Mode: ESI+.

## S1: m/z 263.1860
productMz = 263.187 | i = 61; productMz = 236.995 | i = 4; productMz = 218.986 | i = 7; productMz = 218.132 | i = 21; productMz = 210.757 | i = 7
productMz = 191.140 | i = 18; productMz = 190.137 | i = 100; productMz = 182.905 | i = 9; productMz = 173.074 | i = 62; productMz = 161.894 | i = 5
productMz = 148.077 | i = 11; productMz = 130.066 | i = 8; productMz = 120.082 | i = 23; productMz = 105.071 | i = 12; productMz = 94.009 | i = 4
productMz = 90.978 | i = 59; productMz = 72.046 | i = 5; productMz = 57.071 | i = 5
Small ions: 130.066 C9H8N+, 72.046 C3H6NO+, 57.071 C4H9+. Observed at 163 s.

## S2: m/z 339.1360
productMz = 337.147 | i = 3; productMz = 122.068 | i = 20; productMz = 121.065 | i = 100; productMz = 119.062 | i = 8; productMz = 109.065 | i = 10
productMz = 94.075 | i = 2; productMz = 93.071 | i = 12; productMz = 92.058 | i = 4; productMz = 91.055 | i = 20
Small ions: 93.071 C7H9+, 91.055 C7H7+. Ranked ion formulas (unconfirmed): C16H23N2O4S+ 0.10; C19H19N2O4+ 0.09. Observed at 480 s.

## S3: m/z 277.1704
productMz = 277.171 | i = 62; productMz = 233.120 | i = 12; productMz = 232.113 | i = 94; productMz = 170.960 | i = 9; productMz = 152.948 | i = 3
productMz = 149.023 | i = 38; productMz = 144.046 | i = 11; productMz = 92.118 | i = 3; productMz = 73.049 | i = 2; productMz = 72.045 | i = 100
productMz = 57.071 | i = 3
Neutral losses: C2H7N to 232.113. Small ions: 72.045 C3H6NO+. Observed at 602 s.

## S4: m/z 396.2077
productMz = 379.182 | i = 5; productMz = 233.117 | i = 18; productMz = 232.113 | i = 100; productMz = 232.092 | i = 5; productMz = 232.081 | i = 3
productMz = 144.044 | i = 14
Likely PX-1, NC(=O)C(Cc1ccccc1)NC(=O)c1cn(CCCCCF)c2ccccc12 (C23H26FN3O2, [M+H]+). Likely class: Carboxylic acids and derivatives. (p = 0.76). Observed at 642 s.
Chance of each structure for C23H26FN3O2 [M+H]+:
PX-1, NC(=O)C(Cc1ccccc1)NC(=O)c1cn(CCCCCF)c2ccccc12, p=0.76
none of these, p=0.24
Fragment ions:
144.044 C9H6NO+
379.182 C23H24FN2O2+ loss of NH3

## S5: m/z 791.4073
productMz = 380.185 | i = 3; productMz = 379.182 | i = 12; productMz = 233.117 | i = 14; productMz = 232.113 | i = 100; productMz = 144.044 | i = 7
Tentatively PX-1, NC(=O)C(Cc1ccccc1)NC(=O)c1cn(CCCCCF)c2ccccc12 (C23H26FN3O2, [2M+H]+). This ion alone may not settle the call. (p = 0.68). Observed at 643 s.
Fragment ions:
144.044 C9H6NO+

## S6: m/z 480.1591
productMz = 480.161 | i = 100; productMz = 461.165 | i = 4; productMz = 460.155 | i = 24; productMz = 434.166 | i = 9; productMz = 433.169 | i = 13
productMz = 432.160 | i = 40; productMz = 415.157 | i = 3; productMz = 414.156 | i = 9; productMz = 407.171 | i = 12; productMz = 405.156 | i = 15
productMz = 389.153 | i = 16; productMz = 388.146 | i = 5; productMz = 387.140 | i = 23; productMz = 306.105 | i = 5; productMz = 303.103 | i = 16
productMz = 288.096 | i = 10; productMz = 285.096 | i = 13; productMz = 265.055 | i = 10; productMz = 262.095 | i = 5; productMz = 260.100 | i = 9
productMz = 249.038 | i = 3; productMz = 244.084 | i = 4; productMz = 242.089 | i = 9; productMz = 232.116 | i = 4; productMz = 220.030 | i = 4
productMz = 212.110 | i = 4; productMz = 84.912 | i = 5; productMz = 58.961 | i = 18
Neutral losses: HF to 460.155, CH4S to 432.160. Observed at 643 s.

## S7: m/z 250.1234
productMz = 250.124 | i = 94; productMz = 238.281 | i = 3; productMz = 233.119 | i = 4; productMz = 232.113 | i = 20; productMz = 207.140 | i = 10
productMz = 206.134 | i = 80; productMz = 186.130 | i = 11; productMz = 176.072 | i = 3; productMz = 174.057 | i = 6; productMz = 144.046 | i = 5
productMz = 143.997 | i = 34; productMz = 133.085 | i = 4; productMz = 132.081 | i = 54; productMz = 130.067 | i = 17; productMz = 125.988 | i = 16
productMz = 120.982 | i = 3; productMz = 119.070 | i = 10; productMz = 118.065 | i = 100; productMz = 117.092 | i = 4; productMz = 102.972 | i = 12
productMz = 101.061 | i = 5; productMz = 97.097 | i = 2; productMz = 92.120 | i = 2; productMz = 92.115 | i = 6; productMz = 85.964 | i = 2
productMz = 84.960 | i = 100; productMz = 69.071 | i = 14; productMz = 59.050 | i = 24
Tentative composition C14H17FNO2+. (p = 0.70). Observed at 644 s.
Chance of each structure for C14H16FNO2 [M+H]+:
1-(5-fluoropentyl)indole-3-carboxylic acid, O=C(O)c1cn(CCCCCF)c2ccccc12, p=0.38
1-(5-fluoropentyl)indole-4-carboxylic acid, O=C(O)c1cccc2c1ccn2CCCCCF, p=0.05
CCCC(F)Cn1cc(C(=O)O)c2ccccc21 (in silico), p=0.04
none of these, p=0.53
Fragment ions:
59.050 C3H7O+
69.071 C5H9+
101.061 C5H9O2+
132.081 C9H10N+
174.057 C10H8NO2+ loss of C4H9F
206.134 C13H17FN+ loss of CO2
232.113 C14H15FNO+ loss of H2O
250.124 C14H17FNO2+ (precursor)

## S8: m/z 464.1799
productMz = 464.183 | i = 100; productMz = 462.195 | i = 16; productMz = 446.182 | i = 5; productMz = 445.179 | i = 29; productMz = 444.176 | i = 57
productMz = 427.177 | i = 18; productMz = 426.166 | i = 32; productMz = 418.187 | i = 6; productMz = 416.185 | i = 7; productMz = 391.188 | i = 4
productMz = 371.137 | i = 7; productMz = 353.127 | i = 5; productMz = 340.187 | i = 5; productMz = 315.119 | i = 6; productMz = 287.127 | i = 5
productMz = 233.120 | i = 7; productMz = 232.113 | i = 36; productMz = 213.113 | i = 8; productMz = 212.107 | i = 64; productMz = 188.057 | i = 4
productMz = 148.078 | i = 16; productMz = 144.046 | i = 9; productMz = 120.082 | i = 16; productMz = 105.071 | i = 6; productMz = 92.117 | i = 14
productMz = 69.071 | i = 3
Neutral losses: HF to 444.176. Small ions: 105.071 C8H9+, 69.071 C5H9+. Observed at 645 s.

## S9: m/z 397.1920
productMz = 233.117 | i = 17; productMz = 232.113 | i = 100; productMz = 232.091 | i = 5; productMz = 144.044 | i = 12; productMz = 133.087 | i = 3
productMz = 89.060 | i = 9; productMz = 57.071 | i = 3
Tentative composition C23H26FN2O3+. (p = 0.52). Observed at 676 s.
Chance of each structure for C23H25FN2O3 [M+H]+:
O=C(NC(Cc1ccccc1)C(=O)O)c1cn(CCCCCF)c2ccccc12, p=0.43
none of these, p=0.57
Fragment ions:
144.044 C9H6NO+

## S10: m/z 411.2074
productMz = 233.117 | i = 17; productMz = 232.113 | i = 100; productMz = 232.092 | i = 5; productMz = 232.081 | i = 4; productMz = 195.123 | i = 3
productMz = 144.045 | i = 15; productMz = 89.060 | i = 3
Tentatively COC(=O)C(Cc1ccccc1)NC(=O)c1cn(CCCCCF)c2ccccc12 (C24H27FN2O3, [M+H]+). (p = 0.63). Observed at 696 s.
Chance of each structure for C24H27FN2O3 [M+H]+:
COC(=O)C(Cc1ccccc1)NC(=O)c1cn(CCCCCF)c2ccccc12, p=0.63
none of these, p=0.37
Fragment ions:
144.045 C9H6NO+

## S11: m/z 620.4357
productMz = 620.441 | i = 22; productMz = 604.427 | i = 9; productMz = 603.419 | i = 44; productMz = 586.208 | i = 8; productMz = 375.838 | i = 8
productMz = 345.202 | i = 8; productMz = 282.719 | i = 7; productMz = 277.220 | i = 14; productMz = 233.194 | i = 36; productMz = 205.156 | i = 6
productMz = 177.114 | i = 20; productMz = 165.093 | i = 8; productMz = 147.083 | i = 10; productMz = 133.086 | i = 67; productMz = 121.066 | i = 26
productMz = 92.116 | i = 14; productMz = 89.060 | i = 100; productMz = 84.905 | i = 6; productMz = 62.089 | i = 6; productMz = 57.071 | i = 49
Small ions: 89.060 C4H9O2+, 57.071 C4H9+. Observed at 719 s.

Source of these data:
Organism listed for the study: Law enforcement seizures, Powder
Sample: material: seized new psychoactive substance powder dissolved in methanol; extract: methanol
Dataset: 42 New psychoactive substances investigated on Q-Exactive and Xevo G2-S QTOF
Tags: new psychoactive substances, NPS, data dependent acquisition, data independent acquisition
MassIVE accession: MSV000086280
